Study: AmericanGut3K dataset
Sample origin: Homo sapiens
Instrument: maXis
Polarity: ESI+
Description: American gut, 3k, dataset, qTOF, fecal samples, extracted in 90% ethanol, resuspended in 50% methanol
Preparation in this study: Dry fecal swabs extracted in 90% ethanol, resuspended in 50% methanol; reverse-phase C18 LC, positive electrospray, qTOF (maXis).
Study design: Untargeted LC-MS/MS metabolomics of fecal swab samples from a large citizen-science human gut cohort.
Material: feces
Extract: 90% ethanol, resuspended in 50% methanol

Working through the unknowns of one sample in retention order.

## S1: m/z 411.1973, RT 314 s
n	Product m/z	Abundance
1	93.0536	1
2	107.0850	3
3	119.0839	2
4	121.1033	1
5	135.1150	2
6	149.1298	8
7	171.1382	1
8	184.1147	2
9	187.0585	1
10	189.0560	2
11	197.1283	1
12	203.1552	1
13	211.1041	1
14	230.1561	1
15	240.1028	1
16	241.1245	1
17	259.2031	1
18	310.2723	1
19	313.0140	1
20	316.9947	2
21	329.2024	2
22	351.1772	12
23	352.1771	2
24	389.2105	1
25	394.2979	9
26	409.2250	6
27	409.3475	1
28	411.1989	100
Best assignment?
Ion formula probably C19H32NaO8+. A better scan would help confirm this.

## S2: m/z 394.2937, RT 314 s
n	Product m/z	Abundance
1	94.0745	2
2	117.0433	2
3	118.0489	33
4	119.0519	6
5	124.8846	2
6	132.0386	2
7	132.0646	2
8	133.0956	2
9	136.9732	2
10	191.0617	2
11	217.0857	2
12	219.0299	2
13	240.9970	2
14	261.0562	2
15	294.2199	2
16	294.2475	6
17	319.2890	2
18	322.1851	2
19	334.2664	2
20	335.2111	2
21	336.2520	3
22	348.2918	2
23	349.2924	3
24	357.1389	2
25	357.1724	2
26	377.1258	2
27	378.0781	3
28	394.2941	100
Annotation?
Ion formula probably C23H40NO4+. A better scan would help confirm this. Estimated probability 0.82.
Peaks: 118.0489: C4H8NO3+; 132.0646: C5H10NO3+; 294.2199: C21H28N+; 336.2520: C20H34NO3+ loss of C3H6O; 394.2941: precursor

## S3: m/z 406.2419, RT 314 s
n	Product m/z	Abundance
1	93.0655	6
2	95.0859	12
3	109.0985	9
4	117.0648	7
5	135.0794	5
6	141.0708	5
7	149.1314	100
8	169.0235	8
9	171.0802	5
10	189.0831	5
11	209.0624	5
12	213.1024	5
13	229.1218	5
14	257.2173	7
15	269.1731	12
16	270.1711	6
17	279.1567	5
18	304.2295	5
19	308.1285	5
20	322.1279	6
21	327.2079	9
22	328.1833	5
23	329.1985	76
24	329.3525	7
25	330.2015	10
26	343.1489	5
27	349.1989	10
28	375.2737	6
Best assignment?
Ion formula probably C19H36NO8+. A better scan would help confirm this. Estimated probability 0.80.
Peaks: 95.0859: C7H11+; 135.0794: C9H11O+; 149.1314: C11H17+; 171.0802: C12H11O+; 269.1731: C15H25O4+; 270.1711: C14H24NO4+; 279.1567: C16H23O4+

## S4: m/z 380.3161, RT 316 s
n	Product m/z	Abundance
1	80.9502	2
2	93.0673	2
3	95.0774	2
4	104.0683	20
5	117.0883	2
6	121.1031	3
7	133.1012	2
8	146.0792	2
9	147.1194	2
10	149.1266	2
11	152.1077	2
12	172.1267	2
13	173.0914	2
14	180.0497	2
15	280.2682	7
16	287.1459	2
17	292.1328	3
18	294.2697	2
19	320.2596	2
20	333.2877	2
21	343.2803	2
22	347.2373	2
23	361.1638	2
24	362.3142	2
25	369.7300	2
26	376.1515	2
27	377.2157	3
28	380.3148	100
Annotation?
Ion formula probably C23H42NO3+.

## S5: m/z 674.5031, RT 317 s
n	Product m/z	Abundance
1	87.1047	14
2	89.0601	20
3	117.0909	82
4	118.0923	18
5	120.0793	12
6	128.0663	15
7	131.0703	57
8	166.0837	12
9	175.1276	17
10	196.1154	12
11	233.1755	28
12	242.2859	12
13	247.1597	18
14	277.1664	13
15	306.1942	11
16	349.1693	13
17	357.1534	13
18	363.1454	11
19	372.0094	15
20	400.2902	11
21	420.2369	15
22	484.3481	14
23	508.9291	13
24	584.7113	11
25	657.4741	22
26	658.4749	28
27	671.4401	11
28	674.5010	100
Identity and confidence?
Ion formula C33H72NO12+; adduct and structure open. A better scan would help confirm this.

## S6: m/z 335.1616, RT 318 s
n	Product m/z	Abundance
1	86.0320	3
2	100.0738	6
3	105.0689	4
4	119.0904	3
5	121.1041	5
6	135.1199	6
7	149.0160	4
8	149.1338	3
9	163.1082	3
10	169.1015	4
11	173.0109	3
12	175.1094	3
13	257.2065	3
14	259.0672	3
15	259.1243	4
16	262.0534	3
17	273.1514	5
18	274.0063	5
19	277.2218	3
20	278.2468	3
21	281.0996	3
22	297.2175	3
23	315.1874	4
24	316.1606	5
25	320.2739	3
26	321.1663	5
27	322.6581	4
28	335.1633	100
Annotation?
Ion formula probably C20H24NaO3+. This ion alone may not settle the call.

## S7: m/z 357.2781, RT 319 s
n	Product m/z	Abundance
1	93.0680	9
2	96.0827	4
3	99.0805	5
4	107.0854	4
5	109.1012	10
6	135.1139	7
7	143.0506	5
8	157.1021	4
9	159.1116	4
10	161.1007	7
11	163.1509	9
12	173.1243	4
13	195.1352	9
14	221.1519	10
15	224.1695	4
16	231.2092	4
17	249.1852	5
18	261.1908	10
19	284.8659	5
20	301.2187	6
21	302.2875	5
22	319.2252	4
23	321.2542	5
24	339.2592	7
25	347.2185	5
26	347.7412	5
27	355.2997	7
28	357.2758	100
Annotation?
Ion formula probably C24H37O2+.

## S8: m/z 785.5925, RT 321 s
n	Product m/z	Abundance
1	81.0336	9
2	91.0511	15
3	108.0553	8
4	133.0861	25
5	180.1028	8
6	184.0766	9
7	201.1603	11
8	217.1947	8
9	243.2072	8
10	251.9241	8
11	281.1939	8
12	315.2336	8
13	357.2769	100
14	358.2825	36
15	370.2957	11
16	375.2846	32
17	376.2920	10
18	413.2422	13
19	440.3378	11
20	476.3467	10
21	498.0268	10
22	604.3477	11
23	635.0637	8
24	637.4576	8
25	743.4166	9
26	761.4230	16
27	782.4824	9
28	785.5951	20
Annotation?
Ion formula probably C48H81O8+.

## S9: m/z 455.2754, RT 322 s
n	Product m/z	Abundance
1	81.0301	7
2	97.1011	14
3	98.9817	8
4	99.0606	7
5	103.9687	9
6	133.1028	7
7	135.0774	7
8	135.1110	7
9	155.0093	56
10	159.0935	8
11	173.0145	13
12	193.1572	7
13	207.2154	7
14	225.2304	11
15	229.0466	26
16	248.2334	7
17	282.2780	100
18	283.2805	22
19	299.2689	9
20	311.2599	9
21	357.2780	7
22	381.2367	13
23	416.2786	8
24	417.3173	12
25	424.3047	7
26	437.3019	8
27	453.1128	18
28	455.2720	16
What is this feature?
Ion formula probably C21H44O8P+. A better scan would help confirm this.

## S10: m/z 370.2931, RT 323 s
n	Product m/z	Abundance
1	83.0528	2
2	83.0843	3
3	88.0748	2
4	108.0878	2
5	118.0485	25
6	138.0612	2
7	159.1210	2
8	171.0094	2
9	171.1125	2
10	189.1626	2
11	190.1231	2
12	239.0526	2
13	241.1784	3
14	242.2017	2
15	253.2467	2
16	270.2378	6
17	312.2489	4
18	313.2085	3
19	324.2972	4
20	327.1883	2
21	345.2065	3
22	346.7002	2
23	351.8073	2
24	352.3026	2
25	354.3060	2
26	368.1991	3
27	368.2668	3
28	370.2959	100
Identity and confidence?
Ion formula C21H40NO4+; adduct and structure open. A better scan would help confirm this.

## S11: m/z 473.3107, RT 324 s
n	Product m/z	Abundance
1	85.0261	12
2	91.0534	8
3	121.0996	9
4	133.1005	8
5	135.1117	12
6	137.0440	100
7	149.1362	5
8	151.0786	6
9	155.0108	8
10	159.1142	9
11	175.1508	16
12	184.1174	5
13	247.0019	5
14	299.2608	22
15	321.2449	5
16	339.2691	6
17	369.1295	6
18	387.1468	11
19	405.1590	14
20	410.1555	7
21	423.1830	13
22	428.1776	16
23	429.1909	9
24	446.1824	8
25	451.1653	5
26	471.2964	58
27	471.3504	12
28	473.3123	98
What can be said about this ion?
Fragments with one fitting formula: 135.1117 C5H15N2O2+, 133.1005 C10H13+, 91.0534 C7H7+. No formula scored well. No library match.

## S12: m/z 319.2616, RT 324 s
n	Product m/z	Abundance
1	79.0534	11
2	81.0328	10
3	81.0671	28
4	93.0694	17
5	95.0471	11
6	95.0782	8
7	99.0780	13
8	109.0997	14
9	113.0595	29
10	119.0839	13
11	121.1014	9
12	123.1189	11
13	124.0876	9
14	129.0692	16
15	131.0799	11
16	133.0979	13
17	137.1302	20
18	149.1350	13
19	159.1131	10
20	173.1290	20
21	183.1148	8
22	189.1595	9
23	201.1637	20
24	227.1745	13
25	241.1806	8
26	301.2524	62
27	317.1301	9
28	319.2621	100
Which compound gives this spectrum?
Ion formula probably C21H35O2+.

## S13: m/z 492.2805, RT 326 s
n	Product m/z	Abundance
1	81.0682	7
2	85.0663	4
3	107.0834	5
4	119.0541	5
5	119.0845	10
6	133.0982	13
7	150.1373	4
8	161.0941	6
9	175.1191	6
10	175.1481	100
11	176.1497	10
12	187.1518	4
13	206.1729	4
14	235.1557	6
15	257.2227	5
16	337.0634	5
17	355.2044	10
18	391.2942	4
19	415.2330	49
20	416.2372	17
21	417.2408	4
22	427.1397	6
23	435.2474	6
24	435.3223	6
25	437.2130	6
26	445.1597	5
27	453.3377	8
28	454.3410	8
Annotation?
Likely formula C23H38O10 ([M+NH4]+, ion C23H42NO10+). A better scan would help confirm this. Estimated probability 0.87.
Peaks: 119.0845: C9H11+; 175.1481: C13H19+; 415.2330: C21H35O8+ loss of C2H7NO2

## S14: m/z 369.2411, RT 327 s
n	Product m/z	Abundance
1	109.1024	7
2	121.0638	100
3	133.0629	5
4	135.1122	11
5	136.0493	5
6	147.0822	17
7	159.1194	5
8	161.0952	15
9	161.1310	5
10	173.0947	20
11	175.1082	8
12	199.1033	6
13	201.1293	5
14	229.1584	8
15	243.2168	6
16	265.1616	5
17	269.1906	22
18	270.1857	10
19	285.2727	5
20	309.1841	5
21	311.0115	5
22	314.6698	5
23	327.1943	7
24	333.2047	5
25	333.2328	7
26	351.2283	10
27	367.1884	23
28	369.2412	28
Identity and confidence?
Ion formula probably C24H33O3+. Estimated probability 0.62.
Peaks: 121.0638: C8H9O+; 161.0952: C11H13O+; 173.0947: C12H13O+; 229.1584: C16H21O+; 269.1906: C19H25O+; 309.1841: C21H25O2+ loss of C3H8O; 327.1943: C21H27O3+ loss of C3H6; 369.2412: precursor

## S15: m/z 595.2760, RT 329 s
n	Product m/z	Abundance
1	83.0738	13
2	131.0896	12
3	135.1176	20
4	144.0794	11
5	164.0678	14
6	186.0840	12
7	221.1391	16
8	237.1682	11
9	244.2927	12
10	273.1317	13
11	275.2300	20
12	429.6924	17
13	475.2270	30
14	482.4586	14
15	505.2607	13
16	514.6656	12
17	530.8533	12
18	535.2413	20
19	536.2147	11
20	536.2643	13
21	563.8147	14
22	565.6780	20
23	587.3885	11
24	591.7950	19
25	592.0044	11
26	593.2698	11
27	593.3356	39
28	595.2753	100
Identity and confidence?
Ion formula probably C28H44NaO12+. A better scan would help confirm this. Much of the strong signal is not assigned to this ion.

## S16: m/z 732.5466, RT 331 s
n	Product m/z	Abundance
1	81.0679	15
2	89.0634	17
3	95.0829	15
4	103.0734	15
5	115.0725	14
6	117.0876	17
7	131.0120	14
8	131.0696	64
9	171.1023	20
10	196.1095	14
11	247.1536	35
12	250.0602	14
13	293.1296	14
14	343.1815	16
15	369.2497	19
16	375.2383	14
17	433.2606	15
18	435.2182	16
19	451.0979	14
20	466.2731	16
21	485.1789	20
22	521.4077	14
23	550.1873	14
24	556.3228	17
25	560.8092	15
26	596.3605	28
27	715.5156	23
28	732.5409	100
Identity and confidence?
Ion formula probably C36H78NO13+. A better scan would help confirm this.

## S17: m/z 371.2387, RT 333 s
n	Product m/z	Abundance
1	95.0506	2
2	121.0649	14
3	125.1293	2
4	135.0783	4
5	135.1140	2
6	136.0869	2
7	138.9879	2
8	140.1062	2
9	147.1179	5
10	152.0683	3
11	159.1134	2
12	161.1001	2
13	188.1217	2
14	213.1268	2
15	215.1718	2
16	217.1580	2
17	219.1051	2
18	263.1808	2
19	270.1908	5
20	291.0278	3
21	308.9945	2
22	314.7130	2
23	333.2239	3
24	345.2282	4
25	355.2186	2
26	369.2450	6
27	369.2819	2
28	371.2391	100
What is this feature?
Fragments with one fitting formula: 121.0649 C8H9O+. No formula scored well. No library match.

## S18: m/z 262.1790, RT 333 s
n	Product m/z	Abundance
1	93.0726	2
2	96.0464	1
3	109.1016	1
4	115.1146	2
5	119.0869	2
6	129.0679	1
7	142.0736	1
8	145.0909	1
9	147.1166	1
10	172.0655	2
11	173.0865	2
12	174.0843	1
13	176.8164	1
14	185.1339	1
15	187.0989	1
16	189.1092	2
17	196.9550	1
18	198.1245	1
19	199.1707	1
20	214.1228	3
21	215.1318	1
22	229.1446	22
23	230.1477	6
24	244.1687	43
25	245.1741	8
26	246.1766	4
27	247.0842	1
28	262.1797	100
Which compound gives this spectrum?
Ion formula probably C16H24NO2+. A better scan would help confirm this. Estimated probability 0.89.
Peaks: 214.1228: C14H16NO+ loss of C2H8O; 229.1446: C15H19NO+•; 244.1687: C16H22NO+ loss of H2O; 262.1797: precursor

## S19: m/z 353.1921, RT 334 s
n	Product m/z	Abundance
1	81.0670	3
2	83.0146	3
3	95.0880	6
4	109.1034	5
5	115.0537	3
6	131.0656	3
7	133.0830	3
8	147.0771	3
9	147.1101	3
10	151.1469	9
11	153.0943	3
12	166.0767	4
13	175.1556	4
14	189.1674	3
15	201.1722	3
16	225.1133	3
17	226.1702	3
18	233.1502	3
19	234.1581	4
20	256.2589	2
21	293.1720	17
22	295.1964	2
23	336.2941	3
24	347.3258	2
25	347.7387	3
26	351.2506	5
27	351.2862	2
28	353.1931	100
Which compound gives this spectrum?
Ion formula C17H30NaO6+; adduct and structure open. A better scan would help confirm this.
